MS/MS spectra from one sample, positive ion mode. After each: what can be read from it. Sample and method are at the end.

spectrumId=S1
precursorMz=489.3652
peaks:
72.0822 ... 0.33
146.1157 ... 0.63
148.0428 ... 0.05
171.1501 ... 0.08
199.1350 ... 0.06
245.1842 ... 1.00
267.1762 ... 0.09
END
Ion formula probably C24H49N4O6+. Another ion of the same compound would help confirm this. Retention 623 s.

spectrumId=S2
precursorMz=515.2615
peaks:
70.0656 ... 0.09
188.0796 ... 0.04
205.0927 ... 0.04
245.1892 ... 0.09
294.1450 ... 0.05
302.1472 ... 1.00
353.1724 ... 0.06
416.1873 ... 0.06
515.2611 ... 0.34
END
Ion formula probably C25H35N6O6+. Retention 623 s.
Annotated peaks: 70.0656 C4H8N+; 205.0927 C6H13N4O4+; 294.1450 C14H20N3O4+; 302.1472 C11H20N5O5+; 515.2611 C25H35N6O6+ (precursor)

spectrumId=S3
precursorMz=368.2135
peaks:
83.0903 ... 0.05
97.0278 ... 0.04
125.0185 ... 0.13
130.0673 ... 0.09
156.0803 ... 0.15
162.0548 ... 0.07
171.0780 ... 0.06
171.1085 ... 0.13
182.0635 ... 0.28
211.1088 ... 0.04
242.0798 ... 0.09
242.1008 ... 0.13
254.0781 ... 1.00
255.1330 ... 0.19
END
Ion formula probably C16H31N3NaO5+. Another ion of the same compound would help confirm this. Retention 625 s.

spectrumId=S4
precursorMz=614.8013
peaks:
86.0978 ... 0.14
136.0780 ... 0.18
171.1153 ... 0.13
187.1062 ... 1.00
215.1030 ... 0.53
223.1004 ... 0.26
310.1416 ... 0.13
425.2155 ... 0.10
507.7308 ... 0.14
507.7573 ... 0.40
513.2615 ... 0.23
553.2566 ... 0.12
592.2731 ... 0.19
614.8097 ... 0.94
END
Unknown. Retention 628 s.

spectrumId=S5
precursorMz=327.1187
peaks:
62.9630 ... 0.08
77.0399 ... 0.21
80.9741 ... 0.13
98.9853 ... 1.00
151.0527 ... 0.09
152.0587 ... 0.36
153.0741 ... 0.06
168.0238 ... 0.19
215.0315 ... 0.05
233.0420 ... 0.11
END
Ion formula probably C14H19N2O7+. This spectrum alone may not be enough to confirm it. Retention 629 s.

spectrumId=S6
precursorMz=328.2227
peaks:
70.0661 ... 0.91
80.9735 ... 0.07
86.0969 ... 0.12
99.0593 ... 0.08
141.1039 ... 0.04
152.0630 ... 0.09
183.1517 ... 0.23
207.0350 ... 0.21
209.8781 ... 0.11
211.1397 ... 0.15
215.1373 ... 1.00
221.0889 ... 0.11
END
Ion formula probably C16H30N3O4+. Another ion of the same compound would help confirm this. Retention 630 s.

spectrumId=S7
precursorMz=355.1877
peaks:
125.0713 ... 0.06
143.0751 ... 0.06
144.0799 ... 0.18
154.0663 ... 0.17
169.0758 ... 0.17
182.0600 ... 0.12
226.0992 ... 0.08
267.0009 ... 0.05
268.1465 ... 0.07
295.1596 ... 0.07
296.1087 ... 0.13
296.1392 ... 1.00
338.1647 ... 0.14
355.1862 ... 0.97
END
Candidate ion formulas, none certain: C14H31N2O6S+ (score 0.16, explains 69%). Low-mass fragments fit 154.0663 C11H8N+, 125.0713 C6H9N2O+. Retention 630 s.

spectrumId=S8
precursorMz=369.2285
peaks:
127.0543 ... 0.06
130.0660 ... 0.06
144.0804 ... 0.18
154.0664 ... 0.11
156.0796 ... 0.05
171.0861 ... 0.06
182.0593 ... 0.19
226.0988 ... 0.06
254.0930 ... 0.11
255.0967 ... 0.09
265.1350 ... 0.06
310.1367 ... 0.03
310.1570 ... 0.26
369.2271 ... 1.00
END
Candidate ion formulas, none certain: C21H29N4O2+ (score 0.42, explains 59%). Neutral losses: C3H9N to 310.1570. Low-mass fragments fit 144.0804 C10H10N+, 130.0660 C9H8N+, 127.0543 C10H7+. Retention 631 s.

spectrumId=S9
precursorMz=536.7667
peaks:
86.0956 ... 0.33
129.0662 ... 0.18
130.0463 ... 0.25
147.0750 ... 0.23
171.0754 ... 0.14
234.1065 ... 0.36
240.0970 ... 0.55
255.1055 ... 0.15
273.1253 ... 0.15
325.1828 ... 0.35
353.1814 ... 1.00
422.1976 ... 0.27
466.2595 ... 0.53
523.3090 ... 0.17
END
Low-mass fragments fit 129.0662 C5H9N2O2+. Retention 631 s.

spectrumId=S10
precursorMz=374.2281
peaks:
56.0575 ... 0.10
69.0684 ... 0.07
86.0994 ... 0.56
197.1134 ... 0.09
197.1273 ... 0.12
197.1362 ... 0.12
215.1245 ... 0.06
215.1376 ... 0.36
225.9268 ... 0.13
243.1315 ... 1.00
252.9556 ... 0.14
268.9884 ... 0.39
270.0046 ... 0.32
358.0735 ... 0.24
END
Ion formula probably C17H32N3O6+. Much of the strong signal is not assigned to this ion. Retention 633 s.

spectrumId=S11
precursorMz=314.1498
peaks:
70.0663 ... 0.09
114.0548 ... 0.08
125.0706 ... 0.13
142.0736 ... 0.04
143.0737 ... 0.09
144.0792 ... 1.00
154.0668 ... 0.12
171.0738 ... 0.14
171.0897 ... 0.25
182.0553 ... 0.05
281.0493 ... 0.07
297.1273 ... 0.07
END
Candidate ion formulas, none certain: C17H20N3O3+ (score 0.93, explains 50%). The first would be C17H19N3O3 as [M+H]+. Assuming C17H20N3O3+: assigned ions: 125.0706 C6H9N2O+, 114.0548 C5H8NO2+. Retention 636 s.

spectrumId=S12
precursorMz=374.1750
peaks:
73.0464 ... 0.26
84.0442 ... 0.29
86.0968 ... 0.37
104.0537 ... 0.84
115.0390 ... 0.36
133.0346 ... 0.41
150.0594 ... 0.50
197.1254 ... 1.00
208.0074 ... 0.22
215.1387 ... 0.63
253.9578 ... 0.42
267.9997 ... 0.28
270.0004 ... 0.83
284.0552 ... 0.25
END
Ion formula probably C16H28N3O5S+. Much of the strong signal is not assigned to this ion. Retention 637 s.

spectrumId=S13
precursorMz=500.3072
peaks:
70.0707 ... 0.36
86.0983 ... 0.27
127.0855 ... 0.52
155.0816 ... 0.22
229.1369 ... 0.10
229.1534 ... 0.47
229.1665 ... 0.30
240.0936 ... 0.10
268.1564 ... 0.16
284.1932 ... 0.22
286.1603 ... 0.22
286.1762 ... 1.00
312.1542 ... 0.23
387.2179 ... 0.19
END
Ion formula probably C23H42N5O7+. Retention 637 s.
Possible structures for C23H41N5O7 [M+H]+ (probability): CCC(C)C(NC(=O)C1CCCN1C(=O)CNC(=O)C(NC(=O)C(N)CC(C)C)C(C)O)C(=O)O (in silico) 0.10; CCC(C)C(N)C(=O)NC(C(=O)NCC(=O)N1CCCC1C(=O)NC(CC(C)C)C(=O)O)C(C)O (in silico) 0.04; none of these 0.86
Annotated peaks: 155.0816 C7H11N2O2+; 229.1665 C10H21N4O2+; 240.0936 C5H14N5O6+; 268.1564 C15H18N5+; 284.1932 C9H26N5O5+; 286.1603 C9H24N3O7+; 286.1762 C13H24N3O4+; 312.1542 C14H22N3O5+ (loss of C9H20N2O2); 387.2179 C21H29N3O4+•

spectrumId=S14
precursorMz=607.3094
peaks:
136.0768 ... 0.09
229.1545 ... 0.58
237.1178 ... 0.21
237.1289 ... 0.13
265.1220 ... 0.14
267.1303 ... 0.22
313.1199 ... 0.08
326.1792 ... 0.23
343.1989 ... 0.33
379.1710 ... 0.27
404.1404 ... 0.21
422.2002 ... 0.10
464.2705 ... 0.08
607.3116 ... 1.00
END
Low-mass fragments fit 136.0768 C8H10NO+. Retention 637 s.

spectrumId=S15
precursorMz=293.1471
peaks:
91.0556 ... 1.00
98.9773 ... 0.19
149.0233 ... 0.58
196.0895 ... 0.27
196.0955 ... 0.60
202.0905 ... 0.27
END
Ion formula probably C13H22N2NaO4+. A better scan would help confirm this. Retention 637 s.

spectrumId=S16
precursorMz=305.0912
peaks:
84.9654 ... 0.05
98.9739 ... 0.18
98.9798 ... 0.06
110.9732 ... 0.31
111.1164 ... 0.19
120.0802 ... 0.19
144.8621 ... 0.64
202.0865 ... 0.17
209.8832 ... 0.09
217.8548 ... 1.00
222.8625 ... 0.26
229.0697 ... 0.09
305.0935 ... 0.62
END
Low-mass fragments fit 120.0802 C8H10N+, 111.1164 C8H15+. Retention 640 s.

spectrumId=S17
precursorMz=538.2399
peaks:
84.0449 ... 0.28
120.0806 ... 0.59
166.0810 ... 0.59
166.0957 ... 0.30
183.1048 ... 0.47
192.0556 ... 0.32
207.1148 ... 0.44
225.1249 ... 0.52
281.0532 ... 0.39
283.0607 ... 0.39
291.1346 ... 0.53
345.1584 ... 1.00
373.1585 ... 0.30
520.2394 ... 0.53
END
Low-mass fragments fit 120.0806 C8H10N+, 84.0449 C4H6NO+. Retention 641 s.

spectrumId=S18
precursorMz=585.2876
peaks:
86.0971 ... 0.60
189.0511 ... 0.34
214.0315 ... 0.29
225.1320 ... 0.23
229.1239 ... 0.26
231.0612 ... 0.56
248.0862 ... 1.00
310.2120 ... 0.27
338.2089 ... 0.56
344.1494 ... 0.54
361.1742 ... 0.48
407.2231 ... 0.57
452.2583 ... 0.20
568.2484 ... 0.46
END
Ion formula probably C25H41N6O10+. Retention 641 s.
Annotated peaks: 86.0971 C5H12N+; 189.0511 C6H9N2O5+; 214.0315 C3H8N3O8+; 229.1239 C15H17O2+; 231.0612 C8H11N2O6+; 248.0862 C6H12N6O5+•; 310.2120 C16H28N3O3+; 338.2089 C17H28N3O4+; 344.1494 C19H22NO5+; 407.2231 C24H29N3O3+•

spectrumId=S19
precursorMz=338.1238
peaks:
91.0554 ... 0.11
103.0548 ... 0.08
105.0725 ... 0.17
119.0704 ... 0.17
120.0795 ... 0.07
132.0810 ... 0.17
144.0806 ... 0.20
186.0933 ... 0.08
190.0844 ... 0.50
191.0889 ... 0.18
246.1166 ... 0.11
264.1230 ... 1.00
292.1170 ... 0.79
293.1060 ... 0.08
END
Candidate ion formulas, none certain: C16H20NO7+ (score 0.95, explains 55%). The first would be C16H19NO7 as [M+H]+. Assuming C16H20NO7+: assigned ions: 292.1170 C15H18NO5+, 264.1230 C14H18NO4+, 144.0806 C10H10N+, 132.0810 C9H10N+, 119.0704 C5H11O3+, 103.0548 C8H7+, 91.0554 C7H7+. Neutral losses: C2H2O3 to 264.1230. Retention 643 s.

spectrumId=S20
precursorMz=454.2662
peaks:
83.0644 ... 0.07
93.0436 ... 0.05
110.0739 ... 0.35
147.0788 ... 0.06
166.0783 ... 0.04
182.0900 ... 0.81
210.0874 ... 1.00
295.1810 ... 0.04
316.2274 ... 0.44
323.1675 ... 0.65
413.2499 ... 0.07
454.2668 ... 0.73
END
Ion formula probably C21H36N5O6+. Another ion of the same compound would help confirm this. Retention 643 s.
Annotated peaks: 210.0874 C9H12N3O3+; 295.1810 C19H23N2O+ (loss of C2H13N3O5); 454.2668 C21H36N5O6+ (precursor)

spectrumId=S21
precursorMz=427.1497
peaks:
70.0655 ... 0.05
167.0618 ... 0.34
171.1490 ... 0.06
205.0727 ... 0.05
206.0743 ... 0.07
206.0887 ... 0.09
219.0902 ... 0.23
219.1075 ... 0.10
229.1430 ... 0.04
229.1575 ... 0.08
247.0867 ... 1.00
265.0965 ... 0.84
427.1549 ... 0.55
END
Neutral losses: C6H10O5 to 265.0965, C6H12O6 to 247.0867. Retention 644 s.

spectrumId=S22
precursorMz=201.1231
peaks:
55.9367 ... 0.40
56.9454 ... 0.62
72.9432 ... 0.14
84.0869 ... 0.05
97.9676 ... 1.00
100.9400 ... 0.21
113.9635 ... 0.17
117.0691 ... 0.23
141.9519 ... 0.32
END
Ion formula probably C9H17N2O3+. Possibly formed in the source. Much of the strong signal is not assigned to this ion. Retention 646 s.

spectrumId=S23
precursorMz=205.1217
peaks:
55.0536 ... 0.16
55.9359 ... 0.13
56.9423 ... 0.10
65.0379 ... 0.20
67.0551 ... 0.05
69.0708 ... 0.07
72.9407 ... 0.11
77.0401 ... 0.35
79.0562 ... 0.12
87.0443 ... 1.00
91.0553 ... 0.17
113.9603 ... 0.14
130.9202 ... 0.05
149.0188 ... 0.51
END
Ion formula probably C13H17O2+. Retention 647 s.
Annotated peaks: 55.0536 C4H7+ (loss of C9H10O2); 65.0379 C5H5+ (loss of C8H12O2); 67.0551 C5H7+ (loss of C8H10O2); 69.0708 C5H9+ (loss of C8H8O2); 87.0443 C4H7O2+ (loss of C9H10); 91.0553 C7H7+ (loss of C6H10O2)

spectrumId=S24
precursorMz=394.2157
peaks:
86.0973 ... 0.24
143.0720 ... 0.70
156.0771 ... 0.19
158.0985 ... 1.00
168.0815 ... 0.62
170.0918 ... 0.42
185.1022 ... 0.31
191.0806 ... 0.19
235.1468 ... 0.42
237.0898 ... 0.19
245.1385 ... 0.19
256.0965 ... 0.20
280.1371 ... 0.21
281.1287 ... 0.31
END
Ion formula probably C19H29N4O5+. The selected precursor is its M+1 isotope peak. Retention 648 s.

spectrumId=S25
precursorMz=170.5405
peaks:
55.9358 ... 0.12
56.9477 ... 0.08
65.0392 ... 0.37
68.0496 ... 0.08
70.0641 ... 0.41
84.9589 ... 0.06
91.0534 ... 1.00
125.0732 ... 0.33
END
Not annotated. Retention 650 s.

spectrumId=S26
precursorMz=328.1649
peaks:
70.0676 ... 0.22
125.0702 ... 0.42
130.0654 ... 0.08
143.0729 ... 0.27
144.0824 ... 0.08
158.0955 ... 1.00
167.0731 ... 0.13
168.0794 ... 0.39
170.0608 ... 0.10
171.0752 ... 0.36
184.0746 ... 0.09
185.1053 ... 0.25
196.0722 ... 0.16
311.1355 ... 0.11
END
Low-mass fragments fit 130.0654 C9H8N+. Retention 650 s.

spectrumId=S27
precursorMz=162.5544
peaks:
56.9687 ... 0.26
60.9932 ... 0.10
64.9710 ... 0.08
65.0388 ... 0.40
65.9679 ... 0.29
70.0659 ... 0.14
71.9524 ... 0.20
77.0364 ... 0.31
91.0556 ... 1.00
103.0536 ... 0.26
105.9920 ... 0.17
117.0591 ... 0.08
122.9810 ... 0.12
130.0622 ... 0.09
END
Not annotated. Retention 651 s.

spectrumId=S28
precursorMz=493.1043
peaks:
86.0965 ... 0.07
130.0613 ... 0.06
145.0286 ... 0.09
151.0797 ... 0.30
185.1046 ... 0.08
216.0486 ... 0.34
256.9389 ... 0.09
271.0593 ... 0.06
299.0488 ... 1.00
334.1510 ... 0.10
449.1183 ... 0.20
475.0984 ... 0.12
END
Candidate ion formulas, none certain: C17H25N4O9S2+ (score 0.09, explains 91%). Low-mass fragments fit 86.0965 C5H12N+. Retention 655 s.

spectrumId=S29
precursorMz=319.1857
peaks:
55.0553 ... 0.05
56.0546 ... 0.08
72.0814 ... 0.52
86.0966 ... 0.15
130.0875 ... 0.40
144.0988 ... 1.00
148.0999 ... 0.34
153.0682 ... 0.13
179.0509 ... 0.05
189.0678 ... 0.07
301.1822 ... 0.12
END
Low-mass fragments fit 86.0966 C5H12N+, 72.0814 C4H10N+. Retention 656 s.

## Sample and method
Source given for the study: vinegar
Mass spectrometer: Agilent 5977B,  TripleTOF5600
Material: commercial vinegar
Dataset: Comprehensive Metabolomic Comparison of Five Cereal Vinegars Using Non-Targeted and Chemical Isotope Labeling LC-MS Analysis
Tags: GC-MS, LC-MS
Accession: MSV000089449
